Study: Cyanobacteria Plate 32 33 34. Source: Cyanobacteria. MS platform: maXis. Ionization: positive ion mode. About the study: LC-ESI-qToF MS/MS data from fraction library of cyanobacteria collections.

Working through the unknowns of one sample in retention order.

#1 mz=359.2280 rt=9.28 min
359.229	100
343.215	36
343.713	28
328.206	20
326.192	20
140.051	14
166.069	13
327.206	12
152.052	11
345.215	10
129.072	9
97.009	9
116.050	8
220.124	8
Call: Small ions: 116.050 C8H6N+. Formula: undetermined. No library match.

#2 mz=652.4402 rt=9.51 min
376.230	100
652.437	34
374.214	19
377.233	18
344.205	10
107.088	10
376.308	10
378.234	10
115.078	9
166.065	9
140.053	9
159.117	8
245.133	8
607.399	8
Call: Small ions: 159.117 C12H15+. Formula: undetermined. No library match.

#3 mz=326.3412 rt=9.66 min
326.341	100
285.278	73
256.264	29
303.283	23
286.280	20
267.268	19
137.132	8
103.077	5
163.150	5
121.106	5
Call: The ion is C21H44NO+. This scan alone may not settle the call.

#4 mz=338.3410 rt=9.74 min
338.342	100	C22H44NO+ (precursor)
256.263	47	C16H34NO+ (C6H10 lost)
257.267	12
158.152	5
102.092	5
336.326	3
Call: [M+H]+ of C22H43NO; probably N-cyclohexylhexadecanamide, CCCCCCCCCCCCCCCC(=O)NC1CCCCC1 or a near isomer.
Ranked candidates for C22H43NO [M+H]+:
- N-cyclohexylhexadecanamide, CCCCCCCCCCCCCCCC(=O)NC1CCCCC1: 0.73
- something else: 0.27

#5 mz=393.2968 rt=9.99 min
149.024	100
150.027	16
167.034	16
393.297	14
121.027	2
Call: C22H42NaO4+; most likely C22H42O4 as [M+Na]+. No structure assigned.

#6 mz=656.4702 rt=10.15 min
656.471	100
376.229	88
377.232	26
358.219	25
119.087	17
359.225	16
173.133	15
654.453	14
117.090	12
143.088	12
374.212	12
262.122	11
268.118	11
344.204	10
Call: Small ions: 173.133 C13H17+. Formula: undetermined. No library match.

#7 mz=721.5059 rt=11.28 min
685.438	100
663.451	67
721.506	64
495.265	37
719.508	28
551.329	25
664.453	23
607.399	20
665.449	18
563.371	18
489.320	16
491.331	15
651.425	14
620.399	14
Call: Tentative composition C44H70N2O4P+. Another ion of the same compound would help confirm this.

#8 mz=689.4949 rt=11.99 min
689.495	100	C39H70NaO8+ (precursor)
461.323	24
251.160	15	C13H24NaO3+
517.354	10
439.341	8
518.354	8	C29H51NaO6+•
157.099	7
117.087	6
462.321	6
621.411	5
687.444	5
183.102	5	C10H15O3+
173.118	5	C9H17O3+
179.142	5	C12H19O+
Call: C39H70NaO8+; most likely C39H70O8 as [M+Na]+. No structure assigned. This scan alone may not settle the call.
